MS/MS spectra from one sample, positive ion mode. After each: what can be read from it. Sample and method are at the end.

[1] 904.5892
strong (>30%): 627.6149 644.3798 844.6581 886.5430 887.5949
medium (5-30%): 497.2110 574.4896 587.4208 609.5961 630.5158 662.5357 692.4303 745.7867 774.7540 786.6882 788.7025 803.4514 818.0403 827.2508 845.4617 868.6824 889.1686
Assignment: Ion formula probably C47H87NO13P+. Retention 17.2 min.

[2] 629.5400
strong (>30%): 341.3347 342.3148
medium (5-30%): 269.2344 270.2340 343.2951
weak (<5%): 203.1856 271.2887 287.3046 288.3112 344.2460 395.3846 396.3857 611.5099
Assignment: Ion formula probably C41H71O4+. What was isolated is the M+2 isotope of that ion. Retention 17.2 min.

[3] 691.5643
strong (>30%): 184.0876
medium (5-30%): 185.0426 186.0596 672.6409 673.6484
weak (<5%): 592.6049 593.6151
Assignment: Reads as inorganic or metal-containing ion. A better scan would help confirm this. Retention 17.2 min.

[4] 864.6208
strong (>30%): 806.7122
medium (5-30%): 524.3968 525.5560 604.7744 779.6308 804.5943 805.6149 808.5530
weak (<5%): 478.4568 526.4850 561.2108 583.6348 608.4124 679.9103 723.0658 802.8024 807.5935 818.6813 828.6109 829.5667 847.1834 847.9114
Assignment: Ion formula probably C46H90NO11S+. A better scan would help confirm this. Much of the strong signal is not assigned to this ion. Retention 17.4 min.

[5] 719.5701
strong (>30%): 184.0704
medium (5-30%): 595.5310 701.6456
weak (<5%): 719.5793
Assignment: Ion formula probably C39H80N2O7P+. A better scan would help confirm this. Retention 17.5 min.

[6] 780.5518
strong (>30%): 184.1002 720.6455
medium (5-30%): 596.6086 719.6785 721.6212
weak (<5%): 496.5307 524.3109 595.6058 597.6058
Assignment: Ion formula probably C44H79NO8P+. Retention 17.6 min.

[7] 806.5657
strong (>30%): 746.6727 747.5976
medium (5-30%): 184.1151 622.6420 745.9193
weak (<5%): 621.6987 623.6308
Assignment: Ion formula probably C46H81NO8P+. A better scan would help confirm this. Much of the strong signal is not assigned to this ion. Retention 17.8 min.

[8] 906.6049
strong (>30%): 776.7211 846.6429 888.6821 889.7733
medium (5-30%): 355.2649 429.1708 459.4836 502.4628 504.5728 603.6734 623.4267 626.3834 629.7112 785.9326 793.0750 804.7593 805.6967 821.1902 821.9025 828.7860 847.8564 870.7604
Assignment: Ion formula probably C47H89NO13P+. Another ion of the same compound would help confirm this. Much of the strong signal is not assigned to this ion. Retention 17.9 min.

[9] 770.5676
strong (>30%): 184.0395 [C11H6NO2+] 645.5264 646.5193
weak (<5%): 502.3604 508.3958
Assignment: Ion formula probably C43H81NO8P+. Likely class: Glycerophospholipids. Retention 18.2 min.

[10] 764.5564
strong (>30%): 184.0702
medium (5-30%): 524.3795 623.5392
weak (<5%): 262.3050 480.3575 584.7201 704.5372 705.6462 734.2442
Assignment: Ion formula probably C44H79NO7P+. Retention 18.5 min.

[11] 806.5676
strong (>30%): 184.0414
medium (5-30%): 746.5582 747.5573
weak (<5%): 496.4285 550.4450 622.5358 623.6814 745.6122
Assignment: Ion formula probably C46H81NO8P+. A better scan would help confirm this. Much of the strong signal is not assigned to this ion. Retention 18.6 min.

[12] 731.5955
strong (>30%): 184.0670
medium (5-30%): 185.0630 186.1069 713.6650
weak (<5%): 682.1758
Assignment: Ion formula probably C41H82N2O6P+. What was isolated is the M+2 isotope of that ion. Retention 18.7 min.

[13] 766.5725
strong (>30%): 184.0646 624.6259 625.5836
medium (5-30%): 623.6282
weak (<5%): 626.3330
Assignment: Probably PC 36:3, C44H82NO8P, as [M+H-H2O]+. A better scan would help confirm this. Retention 18.8 min.

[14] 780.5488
strong (>30%): 146.9816 [C2H5NaO4P+] 597.4843 721.4744 [C39H71NaO8P+] 780.5488 [C42H80NNaO8P+ precursor]
medium (5-30%): 575.5025
weak (<5%): 272.9366 289.2950 372.1534 425.7298 538.0515 551.1400 679.8218 720.6795
Assignment: Likely formula C42H80NO8P ([M+Na]+, ion C42H80NNaO8P+). Likely class: Glycerophospholipids. Retention 19.0 min.

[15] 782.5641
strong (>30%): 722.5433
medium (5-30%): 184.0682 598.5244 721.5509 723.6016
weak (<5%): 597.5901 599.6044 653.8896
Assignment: Ion formula probably C44H81NO8P+. A better scan would help confirm this. Retention 19.2 min.

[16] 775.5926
strong (>30%): 146.9817 570.5466 [C35H72NO4+] 592.5284 [C37H70NO4+]
medium (5-30%): 474.2968 [C24H45NO6P+] 716.5210 [C39H75NO8P+] 775.5942 [C42H84N2O8P+ precursor]
weak (<5%): 95.0852 184.0732 [C5H15NO4P+] 225.2211 272.2961 427.2214 464.3136 511.3890 569.5428 591.5219 593.5352
Assignment: Ion formula probably C42H84N2O8P+. A better scan would help confirm this. Retention 19.4 min.

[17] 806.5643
strong (>30%): 146.9817 [C2H5NaO4P+] 623.5005 747.4927 [C41H73NaO8P+] 806.5667 [C44H82NNaO8P+ precursor]
medium (5-30%): 601.5184
weak (<5%): 184.0732 491.2530 624.5052 748.5031
Assignment: Ion formula probably C44H82NNaO8P+. Likely class: Glycerophospholipids. Retention 19.5 min.

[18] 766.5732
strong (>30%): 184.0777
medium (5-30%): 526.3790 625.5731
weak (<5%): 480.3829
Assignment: Ion formula probably C44H81NO7P+. A better scan would help confirm this. Much of the strong signal is not assigned to this ion. Retention 19.7 min.

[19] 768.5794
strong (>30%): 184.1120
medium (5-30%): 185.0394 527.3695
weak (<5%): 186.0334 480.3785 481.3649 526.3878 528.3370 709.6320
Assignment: Ion formula probably C44H81NO7P+. What was isolated is the M+2 isotope of that ion. Retention 19.7 min.

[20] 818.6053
strong (>30%): 184.0377 759.5938 [C46H82NO5P+•]
medium (5-30%): 635.6136 [C45H79O+]
weak (<5%): 677.7462
Assignment: Probably PC O-40:7, C48H84NO7P, as [M+H]+. A better scan would help confirm this. Retention 19.8 min.

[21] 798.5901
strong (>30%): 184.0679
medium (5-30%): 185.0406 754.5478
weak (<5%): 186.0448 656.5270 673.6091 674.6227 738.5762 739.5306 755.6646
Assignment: Ion formula C45H83NO8P+; adduct and structure open. What was isolated is the M+2 isotope of that ion. Retention 19.9 min.

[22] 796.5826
strong (>30%): 184.0601 [C8H10NO4+]
medium (5-30%): 655.5875 736.6354 737.5504 [C43H78O7P+] 753.5372
weak (<5%): 185.0218 186.1450 412.3194 526.3924 612.6722 673.6175 735.6381
Assignment: Ion formula probably C45H83NO8P+. Retention 19.9 min.

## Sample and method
Source: Homo sapiens
Acquired on: LTQ Velos ETD
Study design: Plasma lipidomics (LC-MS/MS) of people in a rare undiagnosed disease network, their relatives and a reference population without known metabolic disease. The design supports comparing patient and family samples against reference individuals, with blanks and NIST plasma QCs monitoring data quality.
Material: blood plasma
Method: LC-MS/MS lipidomics positive mode
Clinical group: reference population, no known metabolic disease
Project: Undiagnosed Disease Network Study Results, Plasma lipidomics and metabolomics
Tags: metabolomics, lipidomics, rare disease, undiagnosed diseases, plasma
